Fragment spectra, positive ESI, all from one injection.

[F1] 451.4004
Peak: 86.0969 / 1
Peak: 111.0807 / 12 (C7H11O+)
Peak: 168.1382 / 100 (C10H18NO+)
Peak: 253.2273 / 28 (C15H29N2O+)
Peak: 451.4004 / 7 (C26H51N4O2+ (precursor))
Annotation: Ion C26H51N4O2+, likely [M+H]+ of C26H50N4O2; structure open. Likely class: Fatty Acyls. (p = 0.72). Retention time: 5.5 min.

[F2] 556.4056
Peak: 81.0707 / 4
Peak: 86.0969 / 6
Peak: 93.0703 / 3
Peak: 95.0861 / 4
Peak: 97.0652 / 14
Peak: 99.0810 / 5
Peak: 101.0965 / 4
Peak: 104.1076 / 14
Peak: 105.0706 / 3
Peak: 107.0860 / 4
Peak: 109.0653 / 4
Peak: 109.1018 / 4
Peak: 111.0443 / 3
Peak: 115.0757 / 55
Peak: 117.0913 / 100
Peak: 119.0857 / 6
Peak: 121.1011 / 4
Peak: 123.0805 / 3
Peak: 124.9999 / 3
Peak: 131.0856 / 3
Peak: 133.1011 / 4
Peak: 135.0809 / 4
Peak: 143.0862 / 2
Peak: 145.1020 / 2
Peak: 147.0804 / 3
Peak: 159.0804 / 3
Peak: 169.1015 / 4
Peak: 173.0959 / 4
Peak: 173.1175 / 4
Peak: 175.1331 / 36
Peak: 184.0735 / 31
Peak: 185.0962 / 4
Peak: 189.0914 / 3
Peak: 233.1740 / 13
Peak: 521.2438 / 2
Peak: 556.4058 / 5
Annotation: Formula candidates: C27H58NO10+ (score 0.51, explains 95%). Assuming C27H58NO10+: main product ions: 175.1331 C9H19O3+, 119.0857 C9H11+, 117.0913 C6H13O2+, 115.0757 C6H11O2+, 107.0860 C8H11+, 99.0810 C6H11O+, 97.0652 C6H9O+, 95.0861 C7H11+, 81.0707 C6H9+. Retention time: 8.7 min.

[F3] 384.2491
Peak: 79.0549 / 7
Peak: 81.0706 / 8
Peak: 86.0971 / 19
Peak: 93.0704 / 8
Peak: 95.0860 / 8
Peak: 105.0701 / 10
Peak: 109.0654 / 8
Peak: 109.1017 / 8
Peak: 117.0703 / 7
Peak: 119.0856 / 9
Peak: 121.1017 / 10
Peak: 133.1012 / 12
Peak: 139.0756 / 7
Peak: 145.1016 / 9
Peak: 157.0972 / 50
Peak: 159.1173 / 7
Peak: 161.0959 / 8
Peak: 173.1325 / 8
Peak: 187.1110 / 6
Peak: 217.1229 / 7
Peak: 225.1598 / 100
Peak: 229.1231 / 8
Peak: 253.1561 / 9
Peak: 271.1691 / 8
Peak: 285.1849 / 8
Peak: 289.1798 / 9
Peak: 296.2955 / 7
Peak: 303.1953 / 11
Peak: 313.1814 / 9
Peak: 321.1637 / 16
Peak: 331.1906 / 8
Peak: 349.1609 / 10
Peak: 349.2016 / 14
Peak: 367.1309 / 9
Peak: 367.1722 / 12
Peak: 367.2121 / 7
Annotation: Formula candidates: C19H34N3O5+ (score 0.39, explains 78%). Low-mass fragments fit 173.1325 C13H17+, 159.1173 C12H15+, 121.1017 C9H13+, 119.0856 C9H11+, 117.0703 C9H9+, 109.1017 C8H13+, 109.0654 C7H9O+, 105.0701 C8H9+, 95.0860 C7H11+, 93.0704 C7H9+, 86.0971 C5H12N+, 81.0706 C6H9+, 79.0549 C6H7+. Retention time: 9.1 min.

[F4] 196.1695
Peak: 84.0450 / 36 (C4H6NO+)
Peak: 140.1070 / 100 (C8H14NO+)
Peak: 196.1696 / 72 (C12H22NO+ (precursor))
Annotation: Ion C12H22NO+, likely [M+H]+ of C12H21NO; structure open. (p = 0.93). Retention time: 9.1 min.

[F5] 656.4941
Peak: 79.0550 / 3
Peak: 81.0705 / 17 (C6H9+)
Peak: 86.0969 / 5
Peak: 87.0446 / 3
Peak: 91.0547 / 4
Peak: 95.0862 / 3
Peak: 97.0652 / 9 (C6H9O+)
Peak: 99.0809 / 36 (C6H11O+)
Peak: 101.0966 / 15 (C6H13O+)
Peak: 107.0496 / 2
Peak: 107.0859 / 3
Peak: 109.0652 / 4
Peak: 109.1020 / 4
Peak: 115.0756 / 39 (C6H11O2+)
Peak: 117.0913 / 20 (C6H13O2+)
Peak: 119.9843 / 3
Peak: 121.1011 / 4 (C9H13+)
Peak: 131.0858 / 3
Peak: 133.1014 / 4
Peak: 145.1006 / 3
Peak: 147.1171 / 3
Peak: 149.0964 / 4 (C10H13O+)
Peak: 157.1223 / 100 (C9H17O2+)
Peak: 159.1372 / 4
Peak: 165.1276 / 2
Peak: 165.2036 / 2
Peak: 171.1158 / 2
Peak: 175.1336 / 9 (C9H19O3+)
Peak: 184.0734 / 24 (C9H12O4+•)
Peak: 215.1646 / 8 (C12H23O3+)
Peak: 233.9944 / 3
Peak: 259.1464 / 2
Peak: 340.6594 / 3
Peak: 479.2118 / 3
Peak: 628.7971 / 3
Annotation: Ion C33H70NO11+, likely [M+NH4]+ of C33H66O11; structure open. Likely class: Organooxygen compounds. (p = 0.84). Retention time: 10.5 min.
Ranked candidates for C33H66O11 [M+NH4]+: C=CCOCC(C)OCC(C)OCC(C)OCC(C)OCC(C)OCC(C)OCC(C)OCC(C)OCC(C)OCC(C)O (in silico) (0.15); C=CCOC(C)COC(C)COC(C)COC(C)COC(C)COC(C)COC(C)COC(C)COC(C)COC(C)CO (in silico) (0.05); none of these (0.80)

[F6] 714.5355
Peak: 79.0548 / 4 (C6H7+)
Peak: 81.0705 / 17 (C6H9+)
Peak: 83.0860 / 2
Peak: 87.0447 / 3
Peak: 93.0706 / 3
Peak: 95.0864 / 2
Peak: 96.0538 / 1
Peak: 97.0653 / 7 (C6H9O+)
Peak: 99.0809 / 37 (C6H11O+)
Peak: 99.8749 / 2
Peak: 101.0965 / 14 (C6H13O+)
Peak: 109.1012 / 2
Peak: 115.0757 / 39 (C6H11O2+)
Peak: 117.0912 / 17 (C6H13O2+)
Peak: 119.0858 / 2
Peak: 121.1015 / 3
Peak: 129.0691 / 2
Peak: 133.1023 / 2
Peak: 157.1225 / 100 (C9H17O2+)
Peak: 159.1375 / 3
Peak: 163.1116 / 2
Peak: 171.1169 / 2
Peak: 175.1329 / 9 (C9H19O3+)
Peak: 184.0728 / 11 (C9H12O4+•)
Peak: 215.1638 / 10
Peak: 233.1748 / 4 (C12H25O4+)
Peak: 397.4085 / 2
Peak: 626.1117 / 2
Peak: 640.6428 / 2
Peak: 714.5280 / 2
Annotation: Best ion formula, uncertain: C36H76NO12+. (p = 0.69). Retention time: 10.7 min.
Ranked candidates for C36H72O12 [M+NH4]+: C=CCOCC(C)OCC(C)OCC(C)OCC(C)OCC(C)OCC(C)OCC(C)OCC(C)OCC(C)OCC(C)OCC(C)O (in silico) (0.17); none of these (0.83)

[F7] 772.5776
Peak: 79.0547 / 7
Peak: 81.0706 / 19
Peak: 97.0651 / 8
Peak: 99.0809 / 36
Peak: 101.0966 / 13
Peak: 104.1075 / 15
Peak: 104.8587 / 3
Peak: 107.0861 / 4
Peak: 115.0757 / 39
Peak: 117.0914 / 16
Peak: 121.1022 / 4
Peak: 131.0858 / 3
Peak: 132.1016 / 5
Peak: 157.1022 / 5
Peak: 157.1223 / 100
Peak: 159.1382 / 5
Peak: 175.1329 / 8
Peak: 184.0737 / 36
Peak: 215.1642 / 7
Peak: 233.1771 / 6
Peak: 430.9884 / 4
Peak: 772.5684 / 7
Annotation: Low-mass fragments fit 157.1022 C12H13+, 117.0914 C6H13O2+, 115.0757 C6H11O2+, 104.1075 C5H14NO+, 101.0966 C6H13O+, 99.0809 C6H11O+, 97.0651 C6H9O+, 81.0706 C6H9+, 79.0547 C6H7+. Retention time: 10.8 min.

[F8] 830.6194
Peak: 81.0704 / 19 (C6H9+)
Peak: 97.0652 / 10 (C6H9O+)
Peak: 99.0809 / 33 (C6H11O+)
Peak: 101.0965 / 14 (C6H13O+)
Peak: 115.0757 / 42 (C6H11O2+)
Peak: 117.0913 / 13 (C6H13O2+)
Peak: 157.1223 / 100 (C9H17O2+)
Peak: 159.1376 / 4 (C9H19O2+)
Peak: 175.1328 / 6 (C9H19O3+)
Peak: 184.0735 / 12 (C9H12O4+•)
Peak: 215.1643 / 7 (C12H23O3+)
Peak: 232.2427 / 3
Peak: 306.9347 / 3
Peak: 313.3916 / 4
Peak: 328.1070 / 4
Peak: 581.2574 / 4
Annotation: Best ion formula, uncertain: C42H88NO14+. (p = 0.63). Retention time: 11.0 min.
Ranked candidates for C42H84O14 [M+NH4]+: C=CCOCC(C)OCC(C)OCC(C)OCC(C)OCC(C)OCC(C)OCC(C)OCC(C)OCC(C)OCC(C)OCC(C)OCC(C)OCC(C)O (in silico) (0.15); none of these (0.85)

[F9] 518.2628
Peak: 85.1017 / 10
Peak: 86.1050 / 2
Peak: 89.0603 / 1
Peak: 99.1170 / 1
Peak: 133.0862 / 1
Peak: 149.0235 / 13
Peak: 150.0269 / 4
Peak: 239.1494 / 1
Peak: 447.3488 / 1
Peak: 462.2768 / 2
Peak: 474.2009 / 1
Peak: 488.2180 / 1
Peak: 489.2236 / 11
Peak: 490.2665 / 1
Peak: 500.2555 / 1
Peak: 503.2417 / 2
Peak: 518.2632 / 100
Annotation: Best ion formula, uncertain: C33H33N4O2+. What was isolated is the M+1 isotope of that ion. Retention time: 11.8 min.

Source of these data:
Source given for the study: environmental samples
MS platform: Q Exactive
Preparation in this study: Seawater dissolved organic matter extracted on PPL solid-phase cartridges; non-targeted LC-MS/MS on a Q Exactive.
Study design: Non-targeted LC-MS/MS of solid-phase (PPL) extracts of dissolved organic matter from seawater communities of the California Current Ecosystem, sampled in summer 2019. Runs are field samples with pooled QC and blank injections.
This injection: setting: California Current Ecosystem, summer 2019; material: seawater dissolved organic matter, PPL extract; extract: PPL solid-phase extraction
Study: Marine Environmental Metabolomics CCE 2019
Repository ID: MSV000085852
